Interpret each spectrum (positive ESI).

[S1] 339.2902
Weak: m/z 149.1329 [C11H17+], 153.1277 [C10H17O+], 289.2534 [C20H33O+ (loss of CH6O2)]
Strong: m/z 81.0701 [C6H9+], 83.0857 [C6H11+], 93.0700 [C7H9+], 95.0856 [C7H11+], 97.1013 [C7H13+], 107.0855 [C8H11+], 109.1013 [C8H13+], 121.1012 [C9H13+], 123.1168 [C9H15+], 135.1170 [C10H15+], 307.2635 [C20H35O2+ (loss of CH4O)]
Assignment: Best ion formula, uncertain: C21H39O3+. A better scan would help confirm this. Estimated probability 0.90. Elutes at 466 s.

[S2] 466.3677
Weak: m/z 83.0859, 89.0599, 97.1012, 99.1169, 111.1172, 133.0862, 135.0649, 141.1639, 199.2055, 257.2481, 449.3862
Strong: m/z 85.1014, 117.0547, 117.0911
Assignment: Fragments with one fitting formula: 141.1639 C10H21+, 117.0911 C6H13O2+, 117.0547 C5H9O3+, 99.1169 C7H15+, 97.1012 C7H13+, 89.0599 C4H9O2+, 85.1014 C6H13+, 83.0859 C6H11+. No confident formula. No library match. Elutes at 452 s.

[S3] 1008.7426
Weak: m/z 83.0855 [C6H11+], 87.0442 [C4H7O2+], 97.1013 [C7H13+], 99.1168 [C7H15+], 101.0959 [C6H13O+], 115.0753 [C6H11O2+], 141.1648 [C10H21+], 151.1127 [C10H15O+], 233.1731, 521.5804
Strong: m/z 85.1014 [C6H13+], 89.0599 [C4H9O2+], 117.0910 [C6H13O2+], 133.0859
Assignment: Best ion formula, uncertain: C50H106NO18+. A better scan would help confirm this. Estimated probability 0.73. Elutes at 447 s.
Ranked candidates for C50H102O18 [M+NH4]+: CCCCCCCCCCCCCCCCOCCOCCOCCOCCOCCOCCOCCOCCOCCOCCOCCOCCOCCOCCOCCOCCOCCO: 35%; something else: 65%

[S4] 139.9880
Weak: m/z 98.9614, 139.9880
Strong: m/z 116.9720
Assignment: Reads as inorganic or metal-containing ion. A better scan would help confirm this. Estimated probability 0.78. Elutes at 585 s.

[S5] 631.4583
Strong: m/z 81.0703 [C6H9+], 87.0442 [C4H7O2+], 89.0599, 93.0700 [C7H9+], 95.0856 [C7H11+], 97.1013 [C7H13+], 105.0701 [C8H9+], 107.0858 [C8H11+], 109.1014 [C8H13+], 117.0910 [C6H13O2+], 121.1014 [C9H13+], 147.1171 [C11H15+], 379.3357 [C28H43+], 425.3394
Assignment: Best ion formula, uncertain: C38H63O7+. Estimated probability 0.72. Elutes at 471 s.

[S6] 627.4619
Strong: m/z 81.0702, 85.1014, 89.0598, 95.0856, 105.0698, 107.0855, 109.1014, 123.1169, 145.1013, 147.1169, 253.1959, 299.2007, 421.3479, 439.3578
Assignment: Fragments with one fitting formula: 147.1169 C11H15+, 145.1013 C11H13+, 123.1169 C9H15+, 109.1014 C8H13+, 107.0855 C8H11+, 105.0698 C8H9+, 95.0856 C7H11+, 89.0598 C4H9O2+, 85.1014 C6H13+, 81.0702 C6H9+. Often a marker: 89.0598 (polyethylene glycol unit); isomers are possible. No confident formula. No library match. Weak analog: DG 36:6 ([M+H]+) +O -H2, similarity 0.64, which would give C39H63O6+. Elutes at 471 s.

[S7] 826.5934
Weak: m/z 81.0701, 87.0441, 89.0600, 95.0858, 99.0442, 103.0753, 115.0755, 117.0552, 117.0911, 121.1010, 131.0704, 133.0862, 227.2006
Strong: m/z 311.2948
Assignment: Fragments with one fitting formula: 131.0704 C6H11O3+, 117.0911 C6H13O2+, 117.0552 C5H9O3+, 115.0755 C6H11O2+, 103.0753 C5H11O2+, 99.0442 C5H7O2+, 89.0600 C4H9O2+, 87.0441 C4H7O2+. Often a marker: 89.0600 (polyethylene glycol unit); isomers are possible. No confident formula. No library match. Elutes at 476 s.

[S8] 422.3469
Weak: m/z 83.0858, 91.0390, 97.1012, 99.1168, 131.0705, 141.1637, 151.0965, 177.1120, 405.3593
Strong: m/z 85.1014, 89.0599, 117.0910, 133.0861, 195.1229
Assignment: Fragments with one fitting formula: 141.1637 C10H21+, 131.0705 C6H11O3+, 117.0910 C6H13O2+, 99.1168 C7H15+, 97.1012 C7H13+, 91.0390 C3H7O3+, 89.0599 C4H9O2+, 85.1014 C6H13+, 83.0858 C6H11+. Often a marker: 89.0599 (polyethylene glycol unit); isomers are possible. Ranked ion formulas (unconfirmed): C22H48NO6+ (score 0.31, explains 95%). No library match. Elutes at 457 s.

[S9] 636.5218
Weak: m/z 95.0859 [C7H11+], 97.1013 [C7H13+], 105.0700 [C8H9+], 133.1015, 145.1012 [C11H13+], 173.1332 [C13H17+], 187.1490 [C14H19+], 189.1116 [C9H17O4+], 213.1631 [C16H21+], 241.1952 [C18H25+], 255.2106 [C19H27+]
Strong: m/z 159.1173 [C12H15+], 395.3680, 413.3778 [C29H49O+]
Assignment: Best ion formula, uncertain: C38H70NO6+. Estimated probability 0.81. Elutes at 520 s.

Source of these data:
Study organism: Homo sapiens
Acquired on: Q Exactive
Material: surface swab
Extract: ethanol
Setting: house
Study: Homechem LCMS data
